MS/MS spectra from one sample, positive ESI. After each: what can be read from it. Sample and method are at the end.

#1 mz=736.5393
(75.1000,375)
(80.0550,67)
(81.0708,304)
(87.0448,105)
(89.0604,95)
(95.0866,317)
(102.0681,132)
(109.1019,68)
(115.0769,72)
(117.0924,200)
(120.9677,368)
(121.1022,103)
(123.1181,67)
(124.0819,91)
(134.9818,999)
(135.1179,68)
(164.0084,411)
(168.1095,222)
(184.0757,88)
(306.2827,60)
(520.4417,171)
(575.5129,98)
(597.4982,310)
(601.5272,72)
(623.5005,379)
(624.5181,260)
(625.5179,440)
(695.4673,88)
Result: Small ions: 135.1179 C10H15+, 121.1022 C9H13+, 109.1019 C8H13+, 95.0866 C7H11+, 89.0604 C4H9O2+, 87.0448 C4H7O2+, 81.0708 C6H9+. RT 5.9 min.

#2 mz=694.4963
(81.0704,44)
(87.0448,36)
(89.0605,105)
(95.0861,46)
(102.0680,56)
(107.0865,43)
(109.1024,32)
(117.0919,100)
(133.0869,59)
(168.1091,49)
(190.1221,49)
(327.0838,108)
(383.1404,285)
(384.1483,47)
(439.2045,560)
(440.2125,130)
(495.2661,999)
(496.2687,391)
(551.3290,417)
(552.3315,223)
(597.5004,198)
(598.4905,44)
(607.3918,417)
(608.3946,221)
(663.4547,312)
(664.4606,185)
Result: Mass differences fit CH5N to 663.4547. Small ions: 133.0869 C6H13O3+, 117.0919 C6H13O2+, 89.0605 C4H9O2+. RT 5.9 min.

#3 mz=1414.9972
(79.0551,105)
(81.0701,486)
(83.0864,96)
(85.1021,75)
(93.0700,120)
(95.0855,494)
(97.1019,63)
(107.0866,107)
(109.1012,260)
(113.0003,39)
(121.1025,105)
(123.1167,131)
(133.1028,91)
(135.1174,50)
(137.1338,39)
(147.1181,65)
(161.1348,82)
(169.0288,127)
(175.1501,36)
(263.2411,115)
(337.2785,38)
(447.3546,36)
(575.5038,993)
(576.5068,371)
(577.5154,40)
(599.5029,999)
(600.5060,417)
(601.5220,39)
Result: Small ions: 135.1174 C10H15+, 123.1167 C9H15+, 109.1012 C8H13+, 97.1019 C7H13+, 95.0855 C7H11+, 93.0700 C7H9+, 85.1021 C6H13+, 83.0864 C6H11+, 81.0701 C6H9+, 79.0551 C6H7+. RT 5.9 min.

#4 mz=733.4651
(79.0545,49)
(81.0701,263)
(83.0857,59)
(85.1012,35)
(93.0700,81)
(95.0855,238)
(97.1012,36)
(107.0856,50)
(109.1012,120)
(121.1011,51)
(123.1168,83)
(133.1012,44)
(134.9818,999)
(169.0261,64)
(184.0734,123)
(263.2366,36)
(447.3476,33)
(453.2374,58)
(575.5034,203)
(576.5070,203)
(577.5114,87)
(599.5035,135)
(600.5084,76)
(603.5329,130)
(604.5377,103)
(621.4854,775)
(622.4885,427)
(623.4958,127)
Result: Small ions: 123.1168 C9H15+, 121.1011 C9H13+, 109.1012 C8H13+, 95.0855 C7H11+, 93.0700 C7H9+, 83.0857 C6H11+, 81.0701 C6H9+. RT 6.0 min.

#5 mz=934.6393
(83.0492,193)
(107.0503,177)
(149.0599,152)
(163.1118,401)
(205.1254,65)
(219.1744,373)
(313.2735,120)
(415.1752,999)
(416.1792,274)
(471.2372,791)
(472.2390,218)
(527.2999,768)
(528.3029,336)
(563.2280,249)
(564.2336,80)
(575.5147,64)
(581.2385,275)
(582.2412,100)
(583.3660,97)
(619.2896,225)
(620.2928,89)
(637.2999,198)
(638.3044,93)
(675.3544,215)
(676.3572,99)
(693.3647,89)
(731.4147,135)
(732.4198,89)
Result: Likely CC(C)(C)c1cc(CCC(=O)OCC(CO)(COC(=O)CCc2cc(C(C)(C)C)c(O)c(C(C)(C)C)c2)COC(=O)CCc2cc(C(C)(C)C)c(O)c(C(C)(C)C)c2)cc(C(C)(C)C)c1O (C56H84O10, [M+NH4]+). (p = 0.74). RT 6.0 min.
Chance of each structure for C56H84O10 [M+NH4]+: 0.74 CC(C)(C)c1cc(CCC(=O)OCC(CO)(COC(=O)CCc2cc(C(C)(C)C)c(O)c(C(C)(C)C)c2)COC(=O)CCc2cc(C(C)(C)C)c(O)c(C(C)(C)C)c2)cc(C(C)(C)C)c1O; 0.26 none of these
Peak assignments: 83.0492: C5H7O+; 149.0599: C9H9O2+; 163.1118: C11H15O+; 219.1744: C15H23O+ (piece *Cc1cc(C(C)(C)C)c(O)c(C(C)(C)C)c1); 313.2735: C19H37O3+; 415.1752: C23H27O7+; 471.2372: C27H35O7+; 527.2999: C31H43O7+; 581.2385: C32H37O10+; 637.2999: C36H45O10+; 693.3647: C40H53O10+

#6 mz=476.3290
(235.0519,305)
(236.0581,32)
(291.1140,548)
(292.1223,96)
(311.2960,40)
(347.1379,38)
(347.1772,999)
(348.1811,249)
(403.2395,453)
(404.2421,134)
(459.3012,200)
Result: [M+NH4]+ of C28H43O3P; best candidate, uncertain: bis(2,4-ditert-butylphenyl) hydrogen phosphite, CC(C)(C)c1ccc(OP(O)Oc2ccc(C(C)(C)C)cc2C(C)(C)C)c(C(C)(C)C)c1. Class: Benzene and substituted derivatives. (p = 0.59). RT 6.0 min.
Chance of each structure for C28H43O3P [M+NH4]+: 0.59 bis(2,4-ditert-butylphenyl) hydrogen phosphite, CC(C)(C)c1ccc(OP(O)Oc2ccc(C(C)(C)C)cc2C(C)(C)C)c(C(C)(C)C)c1; 0.41 none of these
Peak assignments: 235.0519: C12H12O3P+; 291.1140: C16H20O3P+; 347.1772: C20H28O3P+; 403.2395: C24H36O3P+ (loss of C4H11N); 459.3012: C28H44O3P+ (loss of NH3)

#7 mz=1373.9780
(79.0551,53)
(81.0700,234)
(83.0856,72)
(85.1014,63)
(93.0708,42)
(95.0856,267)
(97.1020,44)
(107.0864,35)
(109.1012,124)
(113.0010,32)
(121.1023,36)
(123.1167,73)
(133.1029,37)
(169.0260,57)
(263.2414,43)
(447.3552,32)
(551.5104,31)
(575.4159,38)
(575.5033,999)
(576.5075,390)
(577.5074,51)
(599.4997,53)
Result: Tentative composition C76H143O16P2+. Much of the strong signal is not assigned to this ion. RT 6.0 min.

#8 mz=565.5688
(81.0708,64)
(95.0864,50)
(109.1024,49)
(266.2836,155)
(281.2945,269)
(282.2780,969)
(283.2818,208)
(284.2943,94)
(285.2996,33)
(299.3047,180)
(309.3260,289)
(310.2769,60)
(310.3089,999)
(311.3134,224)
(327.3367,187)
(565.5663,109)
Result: Likely N-[2-(hexadecanoylamino)ethyl]octadecanamide, CCCCCCCCCCCCCCCCCC(=O)NCCNC(=O)CCCCCCCCCCCCCCC or a close isomer (C36H72N2O2, [M+H]+). (p = 0.72). RT 6.0 min.
Chance of each structure for C36H72N2O2 [M+H]+: 0.72 N-[2-(hexadecanoylamino)ethyl]octadecanamide, CCCCCCCCCCCCCCCCCC(=O)NCCNC(=O)CCCCCCCCCCCCCCC; 0.28 none of these
Peak assignments: 81.0708: C6H9+; 95.0864: C7H11+; 266.2836: C18H36N+; 281.2945: C18H37N2+; 282.2780: C18H36NO+; 284.2943: C18H38NO+; 299.3047: C18H39N2O+; 309.3260: C20H41N2+; 310.3089: C20H40NO+; 327.3367: C20H43N2O+; 565.5663: C36H73N2O2+ (precursor)

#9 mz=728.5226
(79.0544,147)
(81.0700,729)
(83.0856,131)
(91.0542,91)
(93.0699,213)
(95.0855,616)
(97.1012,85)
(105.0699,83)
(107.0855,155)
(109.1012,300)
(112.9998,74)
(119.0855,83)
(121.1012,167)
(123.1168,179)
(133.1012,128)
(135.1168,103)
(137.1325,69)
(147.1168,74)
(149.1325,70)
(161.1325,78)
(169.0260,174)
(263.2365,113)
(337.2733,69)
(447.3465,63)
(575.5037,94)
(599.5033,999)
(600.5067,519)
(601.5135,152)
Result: Tentative composition C40H75NO8P+. (p = 0.85). RT 6.1 min.
Peak assignments: 79.0544: C6H7+; 81.0700: C6H9+; 83.0856: C6H11+; 91.0542: C7H7+; 93.0699: C7H9+; 95.0855: C7H11+; 97.1012: C7H13+; 105.0699: C8H9+; 107.0855: C8H11+; 109.1012: C8H13+; 112.9998: CH6O4P+; 119.0855: C9H11+; 121.1012: C9H13+; 123.1168: C9H15+; 133.1012: C10H13+; 135.1168: C10H15+; 137.1325: C10H17+; 147.1168: C11H15+; 149.1325: C11H17+; 161.1325: C12H17+; 169.0260: C4H10O5P+; 263.2365: C18H31O+; 337.2733: C21H37O3+; 447.3465: C28H47O4+; 575.5037: C37H67O4+; 599.5033: C39H67O4+

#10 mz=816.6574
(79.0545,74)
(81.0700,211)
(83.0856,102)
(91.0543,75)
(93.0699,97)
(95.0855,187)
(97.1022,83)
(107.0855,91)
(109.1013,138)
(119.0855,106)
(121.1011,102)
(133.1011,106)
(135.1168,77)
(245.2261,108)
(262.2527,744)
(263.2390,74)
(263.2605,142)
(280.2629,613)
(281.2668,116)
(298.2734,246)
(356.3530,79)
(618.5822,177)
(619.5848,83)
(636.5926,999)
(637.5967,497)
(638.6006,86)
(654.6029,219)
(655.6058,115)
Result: Ion C46H90NO10+, likely [M+H]+ of C46H89NO10; structure open. (p = 0.85). RT 6.1 min.
Peak assignments: 79.0545: C6H7+; 81.0700: C6H9+; 83.0856: C6H11+; 91.0543: C7H7+; 93.0699: C7H9+; 95.0855: C7H11+; 97.1022: C7H13+; 107.0855: C8H11+; 109.1013: C8H13+; 119.0855: C9H11+; 121.1011: C9H13+; 133.1011: C10H13+; 135.1168: C10H15+; 245.2261: C18H29+; 262.2527: C18H32N+; 280.2629: C18H34NO+; 298.2734: C18H36NO2+; 356.3530: C22H46NO2+; 618.5822: C40H76NO3+; 636.5926: C40H78NO4+; 654.6029: C40H80NO5+; 655.6058: C44H79O3+

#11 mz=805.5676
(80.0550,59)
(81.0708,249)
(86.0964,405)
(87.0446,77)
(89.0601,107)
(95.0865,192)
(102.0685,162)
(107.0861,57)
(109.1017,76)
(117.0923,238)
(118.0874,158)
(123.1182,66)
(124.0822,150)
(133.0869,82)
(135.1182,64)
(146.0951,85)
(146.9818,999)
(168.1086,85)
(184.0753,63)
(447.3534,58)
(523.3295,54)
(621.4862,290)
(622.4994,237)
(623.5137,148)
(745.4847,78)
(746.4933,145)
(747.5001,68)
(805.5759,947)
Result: Mass differences fit C3H9N to 746.4933. Small ions: 133.0869 C6H13O3+, 109.1017 C8H13+, 107.0861 C8H11+, 95.0865 C7H11+, 89.0601 C4H9O2+, 87.0446 C4H7O2+, 86.0964 C5H12N+, 81.0708 C6H9+. RT 6.1 min.

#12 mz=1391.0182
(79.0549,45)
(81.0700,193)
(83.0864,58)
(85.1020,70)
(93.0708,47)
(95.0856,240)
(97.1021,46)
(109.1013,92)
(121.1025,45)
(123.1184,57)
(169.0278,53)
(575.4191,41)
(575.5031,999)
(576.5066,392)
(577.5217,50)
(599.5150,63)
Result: Composition C76H146NO16P2+; not identified further. This ion alone may not settle the call. Much of the strong signal is not assigned to this ion. RT 6.1 min.

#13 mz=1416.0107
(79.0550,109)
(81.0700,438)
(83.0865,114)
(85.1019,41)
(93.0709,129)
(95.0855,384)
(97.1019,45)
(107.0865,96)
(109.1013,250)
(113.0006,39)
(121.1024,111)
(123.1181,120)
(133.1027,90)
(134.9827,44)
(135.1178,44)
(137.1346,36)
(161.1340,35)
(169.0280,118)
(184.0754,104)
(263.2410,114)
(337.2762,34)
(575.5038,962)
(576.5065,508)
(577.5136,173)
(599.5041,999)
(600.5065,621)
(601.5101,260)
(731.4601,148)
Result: Small ions: 109.1013 C8H13+, 107.0865 C8H11+, 95.0855 C7H11+, 93.0709 C7H9+, 83.0865 C6H11+, 81.0700 C6H9+, 79.0550 C6H7+. RT 6.1 min.

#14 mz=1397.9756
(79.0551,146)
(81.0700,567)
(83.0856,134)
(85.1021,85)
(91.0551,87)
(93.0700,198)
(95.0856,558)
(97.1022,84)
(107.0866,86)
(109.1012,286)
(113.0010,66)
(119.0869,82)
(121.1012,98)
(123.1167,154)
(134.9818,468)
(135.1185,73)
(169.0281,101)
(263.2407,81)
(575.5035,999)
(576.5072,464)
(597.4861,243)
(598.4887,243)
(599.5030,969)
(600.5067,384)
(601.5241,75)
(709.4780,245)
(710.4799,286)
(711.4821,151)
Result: Small ions: 123.1167 C9H15+, 121.1012 C9H13+, 109.1012 C8H13+, 107.0866 C8H11+, 97.1022 C7H13+, 95.0856 C7H11+, 93.0700 C7H9+, 91.0551 C7H7+, 85.1021 C6H13+, 83.0856 C6H11+, 81.0700 C6H9+, 79.0551 C6H7+. RT 6.2 min.

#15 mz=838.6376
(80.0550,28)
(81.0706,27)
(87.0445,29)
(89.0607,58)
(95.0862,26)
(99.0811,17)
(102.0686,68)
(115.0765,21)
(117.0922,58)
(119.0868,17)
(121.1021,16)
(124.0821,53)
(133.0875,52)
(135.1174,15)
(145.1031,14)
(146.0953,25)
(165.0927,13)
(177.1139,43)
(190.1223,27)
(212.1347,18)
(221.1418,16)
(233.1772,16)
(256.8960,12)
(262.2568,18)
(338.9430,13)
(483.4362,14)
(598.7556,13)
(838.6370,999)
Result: Tentative composition C46H89NNaO10+. This ion alone may not settle the call. RT 6.2 min.

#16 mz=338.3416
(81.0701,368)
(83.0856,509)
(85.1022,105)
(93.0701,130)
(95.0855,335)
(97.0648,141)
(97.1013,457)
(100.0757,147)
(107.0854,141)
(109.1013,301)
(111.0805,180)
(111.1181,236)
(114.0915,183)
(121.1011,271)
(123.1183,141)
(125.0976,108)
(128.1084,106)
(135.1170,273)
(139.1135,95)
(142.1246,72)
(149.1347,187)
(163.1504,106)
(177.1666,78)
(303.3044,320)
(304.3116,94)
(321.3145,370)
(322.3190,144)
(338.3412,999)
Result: Ion C22H44NO+, likely [M+H]+ of C22H43NO; structure open. Class: Fatty Acyls. (p = 0.98). RT 6.2 min.
Peak assignments: 81.0701: C6H9+; 83.0856: C6H11+; 85.1022: C6H13+; 93.0701: C7H9+; 95.0855: C7H11+; 97.0648: C6H9O+; 97.1013: C7H13+; 100.0757: C5H10NO+; 107.0854: C8H11+; 109.1013: C8H13+; 111.0805: C7H11O+; 114.0915: C6H12NO+; 121.1011: C9H13+; 135.1170: C10H15+; 303.3044: C22H39+ (loss of H2O + NH3); 321.3145: C22H41O+ (loss of NH3); 338.3412: C22H44NO+ (precursor)

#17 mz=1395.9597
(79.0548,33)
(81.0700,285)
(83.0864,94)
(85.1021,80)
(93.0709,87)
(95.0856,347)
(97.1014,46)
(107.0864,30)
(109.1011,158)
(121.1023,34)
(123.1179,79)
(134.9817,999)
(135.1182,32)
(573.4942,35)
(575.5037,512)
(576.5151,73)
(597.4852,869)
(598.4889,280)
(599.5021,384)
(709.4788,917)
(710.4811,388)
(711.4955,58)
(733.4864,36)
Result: Composition C76H142NaO16P2+; not identified further. This ion alone may not settle the call. Much of the strong signal is not assigned to this ion. RT 6.3 min.

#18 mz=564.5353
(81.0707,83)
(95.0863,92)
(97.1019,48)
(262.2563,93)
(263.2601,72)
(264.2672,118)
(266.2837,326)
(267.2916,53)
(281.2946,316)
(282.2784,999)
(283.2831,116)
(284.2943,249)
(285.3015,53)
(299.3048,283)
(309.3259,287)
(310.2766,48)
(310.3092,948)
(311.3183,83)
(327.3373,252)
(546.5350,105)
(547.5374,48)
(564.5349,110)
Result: A weak lead: Cer 36:2;O2, C36H69NO3, [M+H]+. This scan alone may not settle the call. (p = 0.50). RT 6.3 min.
Peak assignments: 81.0707: C6H9+; 95.0863: C7H11+; 97.1019: C7H13+; 264.2672: C18H34N+; 266.2837: C18H36N+; 282.2784: C18H36NO+; 284.2943: C18H38NO+; 310.3092: C20H40NO+; 564.5349: C36H70NO3+ (precursor)

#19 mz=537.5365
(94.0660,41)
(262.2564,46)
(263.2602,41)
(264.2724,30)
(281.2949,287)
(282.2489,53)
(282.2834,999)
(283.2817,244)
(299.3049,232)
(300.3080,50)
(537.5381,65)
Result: Tentative composition C34H69N2O2+. The call may need more than this one scan. Much of the strong signal is not assigned to this ion. RT 6.3 min.

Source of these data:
Species: Zea mays with Bacillus subtilis
MS platform: Q-Exactive
Preparation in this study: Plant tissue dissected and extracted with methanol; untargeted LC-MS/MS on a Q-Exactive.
Treatment: Bacillus subtilis inoculation
Extract: methanol
Material: corn plant tissue
Study: Corn-Bacillus Interaction V
